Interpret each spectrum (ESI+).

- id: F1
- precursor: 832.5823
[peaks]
#1 832.5834 <9999> <precursor>
#2 649.5173 <7568>
#3 146.9823 <7563> <C2H5NaO4P+>
#4 184.0739 <6996>
#5 773.5106 <5991> <C43H75NaO8P+ (loss of C3H9N)>
#6 774.5123 <3230>
#7 650.5195 <3093>
#8 627.5353 <1665>
#9 86.0968 <1487> <C5H12N+>
#10 651.5299 <1254>
#11 646.4922 <1175>
#12 829.5522 <1167>
#13 775.5160 <1117>
#14 770.4854 <1078>
#15 830.5664 <1043>
#16 645.4871 <1039>
#17 647.4958 <904>
#18 771.4926 <783>
#19 628.5381 <735>
#20 341.3050 <657> <C21H41O3+>
#21 164.9928 <527> <C2H7NaO5P+>
#22 652.5983 <444>
#23 828.5541 <429>
#24 652.5385 <426>
#25 776.5899 <426>
#26 648.5009 <408>
#27 489.2373 <389>
#28 769.4813 <375>
END
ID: Tentative composition C46H84NNaO8P+. Estimated probability 0.61. Retention time: 8.9 min.

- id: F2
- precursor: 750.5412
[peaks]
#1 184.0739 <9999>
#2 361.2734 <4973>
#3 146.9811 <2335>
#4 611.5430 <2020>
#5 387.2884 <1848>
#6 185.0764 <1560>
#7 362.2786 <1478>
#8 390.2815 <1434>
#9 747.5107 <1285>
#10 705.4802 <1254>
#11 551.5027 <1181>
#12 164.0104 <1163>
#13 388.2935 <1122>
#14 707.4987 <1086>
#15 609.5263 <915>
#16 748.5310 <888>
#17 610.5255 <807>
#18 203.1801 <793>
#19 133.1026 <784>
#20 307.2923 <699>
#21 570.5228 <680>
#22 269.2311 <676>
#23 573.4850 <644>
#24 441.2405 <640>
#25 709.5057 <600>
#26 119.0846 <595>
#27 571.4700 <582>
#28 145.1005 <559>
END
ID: Composition C43H77NO7P+; not identified further. Retention time: 9.1 min.

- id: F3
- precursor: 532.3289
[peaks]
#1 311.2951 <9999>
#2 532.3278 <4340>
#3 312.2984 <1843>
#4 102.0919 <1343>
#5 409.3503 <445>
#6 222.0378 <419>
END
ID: By mass alone: 102.0919 C5H12NO+. Formula candidates: C27H50NO7S+ (score 0.21, explains 82%); C31H50NO2S2+ (score 0.10, explains 82%). Retention time: 7.4 min.

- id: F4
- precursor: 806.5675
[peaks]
#1 184.0737 <9999> <C5H15NO4P+>
#2 146.9823 <1601>
#3 804.5507 <1214>
#4 621.4837 <862>
#5 806.5699 <682> <precursor>
#6 745.4803 <598>
#7 185.0768 <527>
#8 623.5029 <499> <C34H72O7P+>
#9 749.5095 <448>
#10 625.5197 <443>
END
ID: C46H81NO8P+; most likely C46H80NO8P as [M+H]+. No structure assigned. This scan alone may not settle the call. Estimated probability 0.87. Retention time: 8.3 min.

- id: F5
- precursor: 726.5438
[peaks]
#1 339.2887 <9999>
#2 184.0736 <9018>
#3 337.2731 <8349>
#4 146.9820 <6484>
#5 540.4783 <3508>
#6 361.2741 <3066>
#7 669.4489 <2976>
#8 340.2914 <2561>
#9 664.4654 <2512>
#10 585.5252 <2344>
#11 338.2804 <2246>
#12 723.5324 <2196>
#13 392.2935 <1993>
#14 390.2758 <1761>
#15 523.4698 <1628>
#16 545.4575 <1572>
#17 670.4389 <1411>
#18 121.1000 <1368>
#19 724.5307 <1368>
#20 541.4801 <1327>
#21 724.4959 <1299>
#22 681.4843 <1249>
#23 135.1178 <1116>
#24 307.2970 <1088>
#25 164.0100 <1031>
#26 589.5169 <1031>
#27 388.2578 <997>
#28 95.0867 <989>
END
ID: Tentative composition C41H77NO7P+. This scan alone may not settle the call. Retention time: 9.3 min.

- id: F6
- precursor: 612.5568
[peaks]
#1 283.2641 <9999> <C18H35O2+>
#2 255.2321 <8730> <C16H31O2+>
#3 612.5558 <3161> <precursor>
#4 284.2690 <2275>
#5 256.2361 <1774>
#6 184.0743 <845>
#7 311.2943 <819>
#8 227.2021 <752> <C14H27O2+>
END
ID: C37H74NO5+; most likely C37H74NO5 as [M]+. No structure assigned. This scan alone may not settle the call. Estimated probability 0.71. Retention time: 9.3 min.
Possible structures for C37H74NO5 [M]+ (probability): CCCCCCCCCCCCCCCC(=O)OCC[N+](C)(CCO)CCOC(=O)CCCCCCCCCCCCC (in silico): 0.13 | none of these: 0.87

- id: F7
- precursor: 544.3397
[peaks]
#1 184.0739 <9999> <C5H15NO4P+>
#2 104.1082 <1669> <C5H14NO+>
#3 363.2903 <1560> <C23H39O3+>
#4 207.9974 <1105>
#5 125.0009 <1053> <C2H6O4P+>
#6 86.0974 <1027> <C5H12N+>
#7 544.3418 <988> <precursor>
#8 483.2513 <771>
#9 361.2746 <728> <C23H37O3+>
#10 88.0411 <685>
#11 185.0774 <671>
#12 339.2868 <628>
#13 473.1793 <624>
#14 258.1090 <442>
END
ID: Probably LPC 20:4, C28H50NO7P, as [M+H]+. Estimated probability 0.75. Retention time: 6.3 min.

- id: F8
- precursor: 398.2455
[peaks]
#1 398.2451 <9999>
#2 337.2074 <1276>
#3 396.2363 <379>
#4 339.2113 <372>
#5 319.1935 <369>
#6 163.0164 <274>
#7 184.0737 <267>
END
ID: Composition C26H33NNaO+; not identified further. This ion alone may not settle the call. Retention time: 7.4 min.

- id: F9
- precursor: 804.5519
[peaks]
#1 146.9823 <9999> <C2H5NaO4P+>
#2 184.0736 <8896>
#3 804.5518 <6576> <precursor>
#4 621.4860 <5390>
#5 745.4794 <4165> <C41H71NaO8P+ (loss of C3H9N)>
#6 622.4896 <2286>
#7 623.5009 <2212>
#8 599.5046 <2016>
#9 625.5139 <1971>
#10 746.4802 <1969>
#11 747.4913 <1947>
#12 86.0968 <1586> <C5H12N+>
#13 749.5099 <1556> <C41H75NaO8P+ (loss of C3H5N)>
#14 603.5364 <1006>
#15 601.5181 <848> <C37H70NaO4+>
#16 164.9921 <819> <C2H7NaO5P+>
#17 624.5045 <796>
#18 626.5187 <630>
#19 600.5070 <603>
#20 748.4919 <583>
#21 465.2374 <506>
#22 750.5138 <445>
END
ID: Tentatively the lipid PC 36:4 (C44H80NO8P, [M+Na]+). Estimated probability 0.60. Retention time: 8.3 min.

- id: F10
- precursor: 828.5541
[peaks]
#1 649.5167 <9999>
#2 146.9821 <9516> <C2H5NaO4P+>
#3 773.5084 <9159>
#4 184.0733 <4929>
#5 645.4858 <4045>
#6 650.5186 <3518>
#7 828.5505 <3298> <precursor>
#8 774.5116 <2861>
#9 769.4760 <2578>
#10 86.0963 <1935> <C5H12N+>
#11 627.5339 <1863> <C39H72NaO4+>
#12 647.4983 <1682>
#13 646.4878 <1545>
#14 770.4805 <1527>
#15 771.4907 <1520>
#16 164.9933 <980> <C2H7NaO5P+>
#17 341.3049 <927> <C21H41O3+>
#18 623.4999 <796>
#19 628.5372 <576>
#20 772.4991 <536>
#21 648.5003 <530>
#22 757.5477 <512>
#23 775.5179 <408>
END
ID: Tentative composition C46H80NNaO8P+. Estimated probability 0.53. Retention time: 9.0 min.

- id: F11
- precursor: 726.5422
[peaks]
#1 339.2903 <9999> <C21H39O3+>
#2 184.0736 <9076> <C5H15NO4P+>
#3 337.2743 <6030> <C21H37O3+>
#4 146.9818 <4834>
#5 540.4760 <2571>
#6 361.2729 <2536>
#7 340.2927 <1771>
#8 664.4645 <1727>
#9 585.5262 <1633> <C39H69O3+>
#10 338.2757 <1609>
#11 545.4578 <1588> <C35H61O4+>
#12 669.4467 <1426>
#13 164.0086 <1361>
#14 523.4759 <1361> <C33H63O4+>
#15 724.5147 <1085>
#16 723.5480 <1075>
#17 390.2791 <967>
#18 665.4740 <957>
#19 363.2879 <883>
#20 81.0691 <843>
#21 726.5451 <804> <precursor>
#22 308.2912 <784>
#23 109.1025 <770> <C8H13+>
#24 307.2990 <740>
#25 388.2653 <720> <C27H34NO+>
#26 86.0963 <715> <C5H12N+>
#27 362.2760 <705>
#28 541.4729 <676>
END
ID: Tentative composition C41H77NO7P+. Estimated probability 0.78. Retention time: 9.3 min.

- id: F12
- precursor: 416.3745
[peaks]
#1 311.2959 <9999> <C20H39O2+>
#2 132.1024 <8056> <C6H14NO2+>
#3 416.3752 <2964> <precursor>
#4 312.2984 <2256>
#5 114.0912 <1165> <C6H12NO+>
#6 150.1138 <750> <C6H16NO3+>
#7 88.0771 <651>
#8 133.1058 <512>
END
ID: Tentatively CCCCCCCCCCCCCCCCCC(=O)OCCN(CCO)CCO or a related isomer (C24H49NO4, [M+H]+). Estimated probability 0.63. Retention time: 7.3 min.
Possible structures for C24H49NO4 [M+H]+ (probability): CCCCCCCCCCCCCCCCCC(=O)OCCN(CCO)CCO: 0.63 | none of these: 0.37

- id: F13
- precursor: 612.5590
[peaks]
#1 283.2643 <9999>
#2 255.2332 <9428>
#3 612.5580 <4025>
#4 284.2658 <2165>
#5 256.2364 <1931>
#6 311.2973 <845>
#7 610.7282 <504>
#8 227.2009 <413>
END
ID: Formula candidates: C37H74NO5+ (score 0.37, explains 53%). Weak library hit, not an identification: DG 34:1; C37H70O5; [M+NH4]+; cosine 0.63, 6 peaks. Retention time: 8.9 min.

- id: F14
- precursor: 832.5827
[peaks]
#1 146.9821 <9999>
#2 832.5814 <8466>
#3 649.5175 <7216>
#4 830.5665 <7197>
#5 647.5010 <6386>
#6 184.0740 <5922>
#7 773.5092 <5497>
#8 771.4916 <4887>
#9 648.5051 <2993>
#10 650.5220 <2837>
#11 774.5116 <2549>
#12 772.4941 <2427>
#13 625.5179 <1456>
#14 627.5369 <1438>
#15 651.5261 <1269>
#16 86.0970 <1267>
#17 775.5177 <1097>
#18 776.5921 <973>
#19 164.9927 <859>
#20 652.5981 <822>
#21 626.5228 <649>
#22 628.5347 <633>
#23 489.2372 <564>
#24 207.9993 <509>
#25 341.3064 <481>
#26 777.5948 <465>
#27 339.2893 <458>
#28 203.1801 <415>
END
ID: Neutral losses: C3H9N to 773.5092. By mass alone: 86.0970 C5H12N+. Retention time: 9.2 min.

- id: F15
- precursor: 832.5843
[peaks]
#1 832.5819 <9999> <precursor>
#2 649.5153 <7255>
#3 184.0737 <6703>
#4 146.9820 <6425> <C2H5NaO4P+>
#5 773.5099 <6122> <C43H75NaO8P+ (loss of C3H9N)>
#6 774.5123 <3139>
#7 650.5190 <2990>
#8 829.5562 <1315>
#9 627.5370 <1267>
#10 86.0971 <1170> <C5H12N+>
#11 775.5172 <1141>
#12 830.5649 <1130>
#13 651.5301 <1069>
#14 646.4895 <1038>
#15 645.4853 <889>
#16 776.5925 <884> <C44H84NNaO6P+ (loss of C2O2)>
#17 770.4813 <838>
#18 771.4888 <689>
#19 647.4997 <677>
#20 652.5997 <609>
#21 628.5380 <593>
#22 341.3053 <529> <C21H41O3+>
#23 769.4768 <515>
#24 828.5511 <456>
#25 185.0771 <452>
#26 208.0018 <422>
#27 164.9924 <422> <C2H7NaO5P+>
#28 776.5312 <366>
END
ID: Tentative composition C46H84NNaO8P+. Likely class: Glycerophospholipids. Estimated probability 0.61. Retention time: 8.9 min.

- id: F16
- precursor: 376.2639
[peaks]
#1 145.1019 <9999> <C11H13+>
#2 119.0861 <6747> <C9H11+>
#3 159.1174 <4443> <C12H15+>
#4 86.0602 <1982> <C4H8NO+>
#5 117.0701 <1634> <C9H9+>
#6 131.0863 <1171> <C10H11+>
#7 146.1049 <1083>
#8 160.1221 <853>
#9 120.0891 <664>
#10 376.2653 <636> <precursor>
#11 185.1327 <604> <C14H17+>
#12 157.1017 <527> <C12H13+>
END
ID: Tentative composition C26H34NO+. Estimated probability 0.58. Retention time: 7.5 min.

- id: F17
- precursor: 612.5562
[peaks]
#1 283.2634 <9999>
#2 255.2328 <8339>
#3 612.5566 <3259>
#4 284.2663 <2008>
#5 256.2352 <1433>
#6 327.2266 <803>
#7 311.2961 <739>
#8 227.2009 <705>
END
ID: Formula candidates: C37H74NO5+ (score 0.86, explains 67%). If C37H74NO5+: fragments: 311.2961 C20H39O2+, 283.2634 C18H35O2+, 255.2328 C16H31O2+, 227.2009 C14H27O2+. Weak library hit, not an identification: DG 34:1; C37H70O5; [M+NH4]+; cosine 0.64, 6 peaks. Retention time: 8.5 min.

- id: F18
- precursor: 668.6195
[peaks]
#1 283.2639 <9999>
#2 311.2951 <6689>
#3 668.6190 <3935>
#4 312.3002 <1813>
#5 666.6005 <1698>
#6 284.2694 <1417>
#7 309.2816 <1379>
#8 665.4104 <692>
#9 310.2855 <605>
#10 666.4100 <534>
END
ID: Formula candidates: C41H82NO5+ (score 0.63, explains 46%). If C41H82NO5+: assigned ions: 311.2951 C20H39O2+, 283.2639 C18H35O2+. Retention time: 8.5 min.

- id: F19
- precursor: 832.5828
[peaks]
#1 146.9819 <9999> <C2H5NaO4P+>
#2 832.5822 <8720> <precursor>
#3 184.0736 <8632>
#4 649.5153 <7328>
#5 773.5074 <5786>
#6 830.5668 <4216>
#7 647.5004 <3835>
#8 650.5186 <3056>
#9 774.5117 <2802>
#10 771.4939 <2529>
#11 648.5026 <2004>
#12 772.5001 <1603>
#13 627.5326 <1561> <C39H72NaO4+>
#14 86.0967 <1493> <C5H12N+>
#15 651.5274 <1373>
#16 652.5971 <1105>
#17 775.5151 <1022>
#18 776.5903 <945>
#19 625.5189 <820>
#20 207.9984 <810> <C3H8NNaO6P+>
#21 341.3054 <731> <C21H41O3+>
#22 628.5322 <715>
#23 489.2401 <681> <C25H39NaO6P+>
#24 777.5953 <662>
#25 164.9931 <580> <C2H7NaO5P+>
#26 185.0763 <503>
#27 626.5231 <470>
END
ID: Tentative composition C46H84NNaO8P+. Estimated probability 0.61. Retention time: 9.2 min.

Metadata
Organism: Mus musculus
Instrument: impact
Preparation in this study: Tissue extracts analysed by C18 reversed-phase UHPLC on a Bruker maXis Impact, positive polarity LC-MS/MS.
Material: vagina
Method: C18 RP-UHPLC positive maXis Impact
